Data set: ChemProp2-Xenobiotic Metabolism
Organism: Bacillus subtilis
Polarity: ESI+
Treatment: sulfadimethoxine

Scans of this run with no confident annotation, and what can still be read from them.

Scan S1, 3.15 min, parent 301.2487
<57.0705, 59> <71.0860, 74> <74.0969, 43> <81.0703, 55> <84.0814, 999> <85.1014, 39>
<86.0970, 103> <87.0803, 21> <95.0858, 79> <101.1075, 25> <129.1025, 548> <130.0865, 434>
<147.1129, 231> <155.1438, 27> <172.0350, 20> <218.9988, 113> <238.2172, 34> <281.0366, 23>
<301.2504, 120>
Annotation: [M+H]+ of C16H32N2O3; best candidate, uncertain: Lys-C10:0, CCCCCCCCCC(=O)NC(CCCCN)C(=O)O.
Structure candidates for C16H32N2O3 [M+H]+, most likely first: Lys-C10:0, CCCCCCCCCC(=O)NC(CCCCN)C(=O)O 0.64 | something else 0.36
Peak assignments: m/z 57.0705 C4H9+ | m/z 71.0860 C5H11+ | m/z 74.0969 C4H12N+ | m/z 81.0703 C6H9+ | m/z 84.0814 C5H10N+ | m/z 86.0970 C5H12N+ | m/z 95.0858 C7H11+ | m/z 129.1025 C6H13N2O+ | m/z 130.0865 C6H12NO2+ | m/z 147.1129 C6H15N2O2+ | m/z 301.2504 precursor

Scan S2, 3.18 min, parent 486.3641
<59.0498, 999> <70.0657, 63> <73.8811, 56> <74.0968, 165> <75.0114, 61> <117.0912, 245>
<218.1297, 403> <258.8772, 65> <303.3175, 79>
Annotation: Ion formula probably C23H52NO9+.
Structure candidates for C23H48O9 [M+NH4]+, most likely first: CC(CO)OCC(C)OCC(C)OCC(C)OCC(C)OCC(C)OCC(C)OCCO (in silico) 0.11 | CC(O)COC(C)COC(C)COC(C)COC(C)COC(C)COC(C)COCCO (in silico) 0.03 | something else 0.86
Peak assignments: m/z 59.0498 C3H7O+ | m/z 117.0912 C6H13O2+ | m/z 218.1297 C14H18O2+•

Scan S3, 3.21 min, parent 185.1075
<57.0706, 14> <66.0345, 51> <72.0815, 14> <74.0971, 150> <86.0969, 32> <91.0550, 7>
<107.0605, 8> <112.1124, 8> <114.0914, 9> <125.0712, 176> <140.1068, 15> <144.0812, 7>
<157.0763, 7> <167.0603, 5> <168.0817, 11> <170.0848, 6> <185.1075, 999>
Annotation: C12H13N2+; most likely C12H12N2 as [M+H]+. No structure assigned.

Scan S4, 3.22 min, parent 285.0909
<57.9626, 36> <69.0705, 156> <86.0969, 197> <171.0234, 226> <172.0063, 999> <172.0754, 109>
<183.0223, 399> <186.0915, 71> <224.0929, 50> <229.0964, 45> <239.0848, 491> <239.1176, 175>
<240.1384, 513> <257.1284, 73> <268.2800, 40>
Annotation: C12H17N2O4S+; most likely C12H16N2O4S as [M+H]+. No structure assigned. Likely class: Carboxylic acids and derivatives.
Peak assignments: m/z 69.0705 C5H9+ | m/z 86.0969 C5H12N+ | m/z 171.0234 C6H7N2O2S+ | m/z 172.0063 C6H6NO3S+ | m/z 172.0754 C11H10NO+ | m/z 183.0223 C7H7N2O2S+ | m/z 186.0915 C12H12NO+ | m/z 224.0929 C11H14NO4+ | m/z 239.0848 C11H15N2O2S+

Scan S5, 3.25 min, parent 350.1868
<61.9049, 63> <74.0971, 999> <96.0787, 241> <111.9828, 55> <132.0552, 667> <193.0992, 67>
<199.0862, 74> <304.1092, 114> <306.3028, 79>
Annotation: Ion formula probably C21H24N3O2+. This ion alone may not settle the call.
Peak assignments: m/z 74.0971 C4H12N+ | m/z 132.0552 C7H6N3+ | m/z 199.0862 C12H11N2O+

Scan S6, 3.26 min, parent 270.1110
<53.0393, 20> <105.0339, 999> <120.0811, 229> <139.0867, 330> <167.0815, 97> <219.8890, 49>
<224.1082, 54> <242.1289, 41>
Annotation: Fragments with one fitting formula: 139.0867 C7H11N2O+, 120.0811 C8H10N+. Commonly read as 120.0811 (phenylalanine immonium), though other structures fit.

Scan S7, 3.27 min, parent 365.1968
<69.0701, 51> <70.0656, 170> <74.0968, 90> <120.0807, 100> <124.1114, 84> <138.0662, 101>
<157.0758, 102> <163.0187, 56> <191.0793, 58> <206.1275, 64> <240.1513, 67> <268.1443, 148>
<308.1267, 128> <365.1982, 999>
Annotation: C21H25N4O2+; most likely C21H24N4O2 as [M+H]+. No structure assigned. This scan alone may not settle the call.
Peak assignments: m/z 69.0701 C5H9+ | m/z 70.0656 C4H8N+ | m/z 74.0968 C4H12N+ | m/z 120.0807 C8H10N+ | m/z 124.1114 C8H14N+ | m/z 138.0662 C6H8N3O+ | m/z 157.0758 C10H9N2+ | m/z 240.1513 C17H20O+• | m/z 268.1443 C16H18N3O+ | m/z 308.1267 C17H16N4O2+• | m/z 365.1982 precursor

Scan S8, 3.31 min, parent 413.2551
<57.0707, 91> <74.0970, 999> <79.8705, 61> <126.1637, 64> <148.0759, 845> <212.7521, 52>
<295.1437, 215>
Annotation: Fragments with one fitting formula: 74.0970 C4H12N+. Candidate ion formulas, none certain: C23H33N4O3+ (56% of fragment height).
